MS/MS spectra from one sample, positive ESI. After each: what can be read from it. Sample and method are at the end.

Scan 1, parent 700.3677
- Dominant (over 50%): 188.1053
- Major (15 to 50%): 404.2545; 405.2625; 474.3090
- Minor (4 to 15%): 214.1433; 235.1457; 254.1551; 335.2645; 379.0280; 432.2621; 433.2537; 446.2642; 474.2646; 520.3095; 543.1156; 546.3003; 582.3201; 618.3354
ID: No annotation. tR 302 s.

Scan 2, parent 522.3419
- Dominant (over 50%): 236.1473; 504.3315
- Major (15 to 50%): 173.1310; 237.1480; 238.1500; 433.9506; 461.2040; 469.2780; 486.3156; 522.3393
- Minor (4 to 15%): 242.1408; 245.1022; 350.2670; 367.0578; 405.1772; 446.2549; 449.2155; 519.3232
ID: Tentative composition C29H48NO7+. tR 313 s.

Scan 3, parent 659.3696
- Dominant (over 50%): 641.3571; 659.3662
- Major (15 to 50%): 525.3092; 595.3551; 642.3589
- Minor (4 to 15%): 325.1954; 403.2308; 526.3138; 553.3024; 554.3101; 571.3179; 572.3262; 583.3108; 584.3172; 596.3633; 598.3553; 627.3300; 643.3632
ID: Mass differences fit H2O to 641.3571, CH2O2 + H2O to 595.3551. tR 331 s.

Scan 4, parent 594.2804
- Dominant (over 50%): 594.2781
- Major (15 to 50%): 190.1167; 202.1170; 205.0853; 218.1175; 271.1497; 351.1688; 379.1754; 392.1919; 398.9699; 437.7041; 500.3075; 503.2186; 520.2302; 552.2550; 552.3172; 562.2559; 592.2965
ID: Mass differences fit CH4O to 562.2559, C3H9NO2 to 503.2186. tR 333 s.

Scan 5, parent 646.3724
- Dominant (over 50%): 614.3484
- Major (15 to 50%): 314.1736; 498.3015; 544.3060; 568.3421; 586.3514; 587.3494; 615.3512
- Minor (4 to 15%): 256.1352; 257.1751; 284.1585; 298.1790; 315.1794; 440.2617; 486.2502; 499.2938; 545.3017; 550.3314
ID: Mass differences fit CH4O to 614.3484, C2H4O2 to 586.3514. tR 339 s.

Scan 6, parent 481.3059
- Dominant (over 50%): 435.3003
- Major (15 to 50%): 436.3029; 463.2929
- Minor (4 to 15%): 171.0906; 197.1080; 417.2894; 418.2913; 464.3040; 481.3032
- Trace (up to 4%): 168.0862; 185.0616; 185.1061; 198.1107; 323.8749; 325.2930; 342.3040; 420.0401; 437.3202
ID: Mass differences fit CH2O2 to 435.3003, CH2O2 + H2O to 417.2894. tR 342 s.

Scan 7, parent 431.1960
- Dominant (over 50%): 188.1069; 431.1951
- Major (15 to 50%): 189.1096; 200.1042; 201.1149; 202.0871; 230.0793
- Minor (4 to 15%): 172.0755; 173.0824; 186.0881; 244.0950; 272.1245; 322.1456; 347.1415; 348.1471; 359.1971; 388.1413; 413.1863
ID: Tentative formulas, best first: C18H31N4O6S+, score 0.24. Mass differences fit H2O to 413.1863. tR 344 s.

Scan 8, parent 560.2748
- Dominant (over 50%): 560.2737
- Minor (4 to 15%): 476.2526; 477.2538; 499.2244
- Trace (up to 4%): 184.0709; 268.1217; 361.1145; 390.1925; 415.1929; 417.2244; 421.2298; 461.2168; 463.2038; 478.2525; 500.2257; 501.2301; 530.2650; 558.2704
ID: Mass differences fit CH2O to 530.2650. tR 347 s.

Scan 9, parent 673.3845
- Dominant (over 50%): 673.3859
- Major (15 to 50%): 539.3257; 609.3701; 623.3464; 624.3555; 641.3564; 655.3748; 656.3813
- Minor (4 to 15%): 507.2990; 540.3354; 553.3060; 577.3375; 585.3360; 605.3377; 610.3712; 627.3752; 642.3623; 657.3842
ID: Mass differences fit H2O to 655.3748, CH4O to 641.3564, CH2O2 + H2O to 609.3701. tR 354 s.

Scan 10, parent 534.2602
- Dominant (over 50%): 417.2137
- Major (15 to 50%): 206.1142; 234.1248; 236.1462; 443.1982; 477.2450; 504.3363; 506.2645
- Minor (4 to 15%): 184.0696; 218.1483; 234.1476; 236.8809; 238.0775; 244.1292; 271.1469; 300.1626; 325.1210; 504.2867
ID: Mass differences fit CO to 506.2645, C3H9NO2 to 443.1982. tR 354 s.

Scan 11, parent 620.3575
- Dominant (over 50%): 270.1487 [C17H20NO2+]
- Major (15 to 50%): 271.1520
- Minor (4 to 15%): 183.1183; 186.1250; 201.1331; 242.1126; 242.1528 [C16H20NO+]; 244.1669; 253.0497 [C15H9O4+]; 283.0152; 283.0341; 337.2763; 374.6902; 389.6823; 442.4783; 476.2590; 486.3025; 556.3644
ID: Tentative composition C37H50NO7+. A better scan would help confirm this. Estimated probability 0.80. tR 359 s.

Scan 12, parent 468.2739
- Dominant (over 50%): 436.2462 [C27H34NO4+ loss of CH4O]; 468.2726 [C28H38NO5+ precursor]
- Major (15 to 50%): 360.1921 [C21H28O5+•]; 360.2319 [C25H30NO+ loss of C3H8O4]; 437.2538 [C27H35NO4+•]
- Minor (4 to 15%): 176.0694; 181.0969; 184.0708; 192.1061; 213.1217; 259.1700 [C17H23O2+]; 336.2224; 342.1887; 348.1973; 385.3040; 418.2305; 438.2512; 453.2491
ID: Tentative composition C28H38NO5+. Estimated probability 0.81. tR 398 s.

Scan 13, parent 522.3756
- Dominant (over 50%): 435.3089
- Major (15 to 50%): 419.3159 [C26H43O4+ loss of C2H10NNaO2]; 436.3102; 443.3304
- Minor (4 to 15%): 182.0861; 202.1180; 283.1711; 350.1998; 368.7054; 389.2546; 416.8059; 420.3032; 463.3090; 475.3314; 478.2532; 518.7596; 519.2654; 519.7550
ID: Tentative composition C28H53NNaO6+. Estimated probability 0.59. tR 427 s.

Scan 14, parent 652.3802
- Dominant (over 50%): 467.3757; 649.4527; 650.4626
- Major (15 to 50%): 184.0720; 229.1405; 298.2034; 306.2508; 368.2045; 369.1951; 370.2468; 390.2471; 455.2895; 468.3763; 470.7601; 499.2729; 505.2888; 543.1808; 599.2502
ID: Tentative composition C31H59NO11P+. A better scan would help confirm this. tR 441 s.

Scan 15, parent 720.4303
- Dominant (over 50%): 274.0915 [C11H16NO7+]; 684.4086 [C39H58NO9+ loss of 2 H2O]
- Major (15 to 50%): 226.0708 [C10H12NO5+]; 292.1031 [C11H18NO8+]; 685.4077; 686.4139; 702.4218 [C39H60NO10+ loss of H2O]
- Minor (4 to 15%): 183.1166 [C14H15+]; 184.0715; 191.1080; 247.0705; 265.2492; 293.1083; 377.3267 [C21H45O5+]; 407.2071 [C22H31O7+]; 577.5129; 682.4163 [C36H60NO11+ loss of C3H2]; 703.4258
ID: Tentative composition C39H62NO11+. Estimated probability 0.57. tR 451 s.

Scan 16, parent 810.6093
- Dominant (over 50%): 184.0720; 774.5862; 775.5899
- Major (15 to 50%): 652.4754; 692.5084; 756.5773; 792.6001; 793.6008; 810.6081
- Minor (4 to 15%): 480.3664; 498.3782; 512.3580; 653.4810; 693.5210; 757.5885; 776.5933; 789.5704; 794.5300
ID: Mass differences fit H2O to 792.6001, 2 H2O to 774.5862, 3 H2O to 756.5773. tR 459 s.

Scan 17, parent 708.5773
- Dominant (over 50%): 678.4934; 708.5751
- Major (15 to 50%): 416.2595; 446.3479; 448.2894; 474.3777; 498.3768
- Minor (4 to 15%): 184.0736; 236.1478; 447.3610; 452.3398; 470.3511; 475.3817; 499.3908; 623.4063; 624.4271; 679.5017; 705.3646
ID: Tentative composition C42H78NO7+. tR 468 s.

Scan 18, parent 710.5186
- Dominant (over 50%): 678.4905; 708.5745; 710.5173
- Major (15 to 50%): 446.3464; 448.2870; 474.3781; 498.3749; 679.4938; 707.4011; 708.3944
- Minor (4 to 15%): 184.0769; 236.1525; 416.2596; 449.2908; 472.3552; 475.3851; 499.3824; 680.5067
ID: Mass differences fit CH2O to 680.5067, CH4O to 678.4905. tR 471 s.

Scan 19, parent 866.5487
- Dominant (over 50%): 683.4844
- Major (15 to 50%): 684.4875; 807.4761 [C42H73NaO11P+ loss of C3H9N]; 808.4872 [C42H74NaO11P+•]; 866.5468 [C45H82NNaO11P+ precursor]
- Minor (4 to 15%): 184.0687; 229.9859; 283.0187 [C6H13NaO9P+]; 303.2315 [C20H31O2+]; 381.2172; 382.1895; 422.3049 [C28H40NO2+]; 685.4928; 781.4559; 809.4949 [C42H75NaO11P+ loss of C3H7N]; 847.4969; 862.4914; 863.5157
ID: Tentative composition C45H82NNaO11P+. This ion alone may not settle the call. Estimated probability 0.73. tR 477 s.

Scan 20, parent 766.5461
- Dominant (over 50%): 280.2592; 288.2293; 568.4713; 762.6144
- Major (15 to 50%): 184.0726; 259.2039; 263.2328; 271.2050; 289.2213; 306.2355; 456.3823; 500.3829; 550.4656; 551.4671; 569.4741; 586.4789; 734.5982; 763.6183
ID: Tentative composition C43H76NO10+. tR 490 s.

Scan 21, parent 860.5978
- Dominant (over 50%): 184.0723 [C5H15NO4P+]
- Major (15 to 50%): 283.0193; 860.6005 [C46H87NO11P+ precursor]
- Minor (4 to 15%): 185.0724; 504.3352; 597.4925; 601.5114; 621.4803; 745.4836; 775.5344 [C41H78NO10P+•]; 776.5364; 796.5459 [C44H79NO9P+ loss of C2H8O2]; 804.5521; 805.5533; 858.5829
- Trace (up to 4%): 746.4753; 771.5170; 810.5325
ID: Tentative composition C46H87NO11P+. A better scan would help confirm this. Estimated probability 0.72. tR 503 s.

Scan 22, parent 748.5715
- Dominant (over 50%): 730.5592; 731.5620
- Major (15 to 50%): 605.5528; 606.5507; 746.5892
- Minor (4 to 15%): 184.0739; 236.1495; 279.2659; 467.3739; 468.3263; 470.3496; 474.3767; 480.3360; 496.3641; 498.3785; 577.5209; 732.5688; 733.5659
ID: Tentative composition C44H78NO8+. tR 528 s.

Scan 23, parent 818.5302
- Dominant (over 50%): 184.0733; 635.4642; 790.5854
- Major (15 to 50%): 498.3765; 504.3315; 636.4677; 731.5032; 759.4573 [C41H69NaO9P+ loss of C3H9N]; 766.5626; 767.5623; 784.5676
- Minor (4 to 15%): 560.3760; 639.4986 [C41H67O5+ loss of C3H11NNaO4P]; 733.5082; 760.4613; 761.4700 [C41H71NaO9P+ loss of C3H7N]; 768.5710; 772.5650
ID: Tentative composition C44H78NNaO9P+. Estimated probability 0.74. tR 545 s.

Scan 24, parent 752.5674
- Dominant (over 50%): 257.2250 [C19H29+]; 274.2512; 275.2385; 280.2631 [C18H34NO+]; 554.4929 [C37H64NO2+ loss of C6H14O7]; 732.5764; 733.5815
- Major (15 to 50%): 245.2261 [C18H29+]; 292.2623 [C19H34NO+]; 470.3486 [C26H48NO6+]; 524.4824 [C36H62NO+]; 536.4813; 555.4955; 556.4969; 572.5010; 734.5793
- Minor (4 to 15%): 258.2301; 281.2651
ID: Composition C43H78NO9+; not identified further. Class: Sphingolipids. Estimated probability 0.96. tR 546 s.

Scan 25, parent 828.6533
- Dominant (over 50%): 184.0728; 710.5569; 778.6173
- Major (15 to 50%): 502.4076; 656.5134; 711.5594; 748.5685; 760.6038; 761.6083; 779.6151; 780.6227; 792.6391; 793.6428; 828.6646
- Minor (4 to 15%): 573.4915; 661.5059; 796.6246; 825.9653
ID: Mass differences fit CH4O to 796.6246. tR 562 s.

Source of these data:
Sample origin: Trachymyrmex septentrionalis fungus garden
Acquired on: maXis
Material: fungus garden
Extract: dichloromethane/methanol
Method: C18 reversed phase, ESI, maXis Q-TOF
Project: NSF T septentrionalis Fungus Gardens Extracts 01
